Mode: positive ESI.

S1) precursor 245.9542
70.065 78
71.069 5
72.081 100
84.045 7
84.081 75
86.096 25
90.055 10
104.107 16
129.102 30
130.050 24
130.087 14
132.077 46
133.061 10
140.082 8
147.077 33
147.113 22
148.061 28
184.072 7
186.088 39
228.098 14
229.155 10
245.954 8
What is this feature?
No formula scored well. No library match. Eluted at 0.3 min.

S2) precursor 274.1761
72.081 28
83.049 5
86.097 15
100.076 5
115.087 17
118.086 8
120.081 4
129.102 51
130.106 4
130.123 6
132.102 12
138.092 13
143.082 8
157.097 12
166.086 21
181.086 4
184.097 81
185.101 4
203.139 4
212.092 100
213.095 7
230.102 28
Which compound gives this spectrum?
Best ion formula, uncertain: C12H24N3O4+. This scan alone may not settle the call. Estimated probability 0.81. Eluted at 0.8 min.
Ranked candidates for C12H23N3O4 [M+H]+: Ala-Ala-Leu, CC(C)CC(NC(=O)C(C)NC(=O)C(C)N)C(=O)O, p=4%; Gly-Val-Val, CC(C)C(NC(=O)C(NC(=O)CN)C(C)C)C(=O)O, p=4%; Ala-Ala-Ile, CCC(C)C(NC(=O)C(C)NC(=O)C(C)N)C(=O)O, p=3%; not listed, p=89%
Peaks: 184.097 C9H14NO3+ (loss of C3H10N2O); 181.086 C10H13O3+ (loss of C2H11N3O); 166.086 C9H12NO2+ (loss of C3H12N2O2); 157.097 C7H13N2O2+ (loss of C5H11NO2); 143.082 C6H11N2O2+ (loss of C6H13NO2); 138.092 C8H12NO+ (loss of C4H12N2O3); 132.102 C6H14NO2+ (loss of C6H10N2O2); 130.123 C7H16NO+ (loss of C5H8N2O3); 129.102 C6H13N2O+ (loss of C6H11NO3); 120.081 C8H10N+ (loss of C4H14N2O4); 118.086 C5H12NO2+ (loss of C7H12N2O2); 115.087 C5H11N2O+ (loss of C7H13NO3); 100.076 C5H10NO+ (loss of C7H14N2O3); 86.097 C5H12N+ (loss of C7H12N2O4); 83.049 C5H7O+ (loss of C7H17N3O3); 72.081 C4H10N+

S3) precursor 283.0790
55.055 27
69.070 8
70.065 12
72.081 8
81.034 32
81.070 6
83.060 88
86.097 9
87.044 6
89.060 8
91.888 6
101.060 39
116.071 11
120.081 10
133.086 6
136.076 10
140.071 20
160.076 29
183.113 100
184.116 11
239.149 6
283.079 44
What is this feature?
By mass alone: 140.071 C7H10NO2+, 136.076 C8H10NO+, 133.086 C6H13O3+, 120.081 C8H10N+, 116.071 C5H10NO2+, 101.060 C5H9O2+, 89.060 C4H9O2+, 87.044 C4H7O2+, 83.060 C4H7N2+, 81.070 C6H9+, 81.034 C5H5O+, 72.081 C4H10N+, 70.065 C4H8N+, 69.070 C5H9+, 55.055 C4H7+. No formula scored well. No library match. Eluted at 1.0 min.

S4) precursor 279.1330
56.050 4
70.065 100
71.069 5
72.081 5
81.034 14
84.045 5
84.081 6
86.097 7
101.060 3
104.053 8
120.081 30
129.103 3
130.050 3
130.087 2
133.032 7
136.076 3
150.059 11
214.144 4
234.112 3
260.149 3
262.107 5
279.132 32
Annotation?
Tentatively prolyltyrosine, O=C(O)C(Cc1ccc(O)cc1)NC(=O)C1CCCN1 or a related isomer (C14H18N2O4, [M+H]+). Likely class: Carboxylic acids and derivatives. Estimated probability 0.64. Eluted at 0.5 min.
Ranked candidates for C14H18N2O4 [M+H]+: prolyltyrosine, O=C(O)C(Cc1ccc(O)cc1)NC(=O)C1CCCN1, p=64%; not listed, p=36%
Peaks: 279.132 C14H19N2O4+ (precursor); 120.081 C8H10N+ (loss of C6H9NO4); 86.097 C5H12N+ (loss of C9H7NO4); 84.081 C5H10N+ (loss of C9H9NO4); 84.045 C4H6NO+ (loss of C10H13NO3); 81.034 C5H5O+ (loss of C9H14N2O3); 72.081 C4H10N+; 70.065 C4H8N+

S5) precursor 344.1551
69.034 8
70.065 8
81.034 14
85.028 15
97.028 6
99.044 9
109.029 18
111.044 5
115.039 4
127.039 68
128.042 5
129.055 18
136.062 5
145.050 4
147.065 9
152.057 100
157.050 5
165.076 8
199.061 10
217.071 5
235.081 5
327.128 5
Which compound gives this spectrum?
Likely formula C12H22O10 ([M+NH4]+, ion C12H26NO10+). Estimated probability 0.93. Eluted at 0.3 min.
Peaks: 327.128 C12H23O10+ (loss of NH3); 235.081 C9H15O7+ (loss of C3H11NO3); 217.071 C9H13O6+ (loss of C3H13NO4); 199.061 C9H11O5+ (loss of C3H15NO5); 165.076 C6H13O5+ (loss of C6H13NO5); 157.050 C7H9O4+ (loss of C5H17NO6); 147.065 C6H11O4+ (loss of C6H15NO6); 145.050 C6H9O4+ (loss of C6H17NO6); 129.055 C6H9O3+; 127.039 C6H7O3+; 115.039 C5H7O3+; 111.044 C6H7O2+; 109.029 C6H5O2+; 99.044 C5H7O2+; 97.028 C5H5O2+; 85.028 C4H5O2+; 81.034 C5H5O+; 69.034 C4H5O+

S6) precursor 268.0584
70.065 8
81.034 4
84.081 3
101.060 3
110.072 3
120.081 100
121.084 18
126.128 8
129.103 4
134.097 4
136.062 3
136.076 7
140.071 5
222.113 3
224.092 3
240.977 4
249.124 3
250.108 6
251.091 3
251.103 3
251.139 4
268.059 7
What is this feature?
By mass alone: 70.065 C4H8N+. Formula candidates: C8H15NO7P+, score 0.33. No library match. Eluted at 0.9 min.

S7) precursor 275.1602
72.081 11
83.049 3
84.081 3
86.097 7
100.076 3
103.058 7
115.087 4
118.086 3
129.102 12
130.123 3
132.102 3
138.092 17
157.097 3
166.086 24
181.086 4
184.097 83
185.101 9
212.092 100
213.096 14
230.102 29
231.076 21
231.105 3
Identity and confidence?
Best ion formula, uncertain: C12H23N2O5+. Estimated probability 0.86. Eluted at 0.8 min.
Peaks: 230.102 C10H16NO5+ (loss of C2H7N); 212.092 C10H14NO4+ (loss of C2H9NO); 184.097 C9H14NO3+ (loss of C3H9NO2); 181.086 C10H13O3+ (loss of C2H10N2O2); 166.086 C9H12NO2+ (loss of C3H11NO3); 138.092 C8H12NO+ (loss of C4H11NO4); 129.102 C6H13N2O+ (loss of C6H10O4); 86.097 C5H12N+ (loss of C7H11NO5); 72.081 C4H10N+

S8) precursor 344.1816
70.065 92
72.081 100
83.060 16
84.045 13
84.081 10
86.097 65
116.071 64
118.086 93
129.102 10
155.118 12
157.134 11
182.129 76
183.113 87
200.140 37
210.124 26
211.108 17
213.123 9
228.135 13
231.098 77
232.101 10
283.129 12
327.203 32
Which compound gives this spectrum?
Tentatively Leu-Asp-Pro, CC(C)CC(N)C(=O)NC(CC(=O)O)C(=O)N1CCCC1C(=O)O or a related isomer (C15H25N3O6, [M+H]+). Estimated probability 0.51. Eluted at 0.7 min.
Ranked candidates for C15H25N3O6 [M+H]+: Leu-Asp-Pro, CC(C)CC(N)C(=O)NC(CC(=O)O)C(=O)N1CCCC1C(=O)O, p=16%; Ile-Asp-Pro, CCC(C)C(N)C(=O)NC(CC(=O)O)C(=O)N1CCCC1C(=O)O, p=6%; not listed, p=78%
Peaks: 283.129 C13H19N2O5+ (loss of C2H7NO); 231.098 C9H15N2O5+ (loss of C6H11NO); 228.135 C10H18N3O3+ (loss of C5H8O3); 213.123 C10H17N2O3+ (loss of C5H9NO3); 211.108 C10H15N2O3+ (loss of C5H11NO3); 210.124 C10H16N3O2+ (loss of C5H10O4); 200.140 C9H18N3O2+ (loss of C6H8O4); 183.113 C9H15N2O2+ (loss of C6H11NO4); 182.129 C9H16N3O+ (loss of C6H10O5); 157.134 C8H17N2O+ (loss of C7H9NO5); 155.118 C8H15N2O+ (loss of C7H11NO5); 129.102 C6H13N2O+; 118.086 C5H12NO2+; 116.071 C5H10NO2+; 86.097 C5H12N+; 84.081 C5H10N+; 84.045 C4H6NO+; 83.060 C4H7N2+; 72.081 C4H10N+; 70.065 C4H8N+

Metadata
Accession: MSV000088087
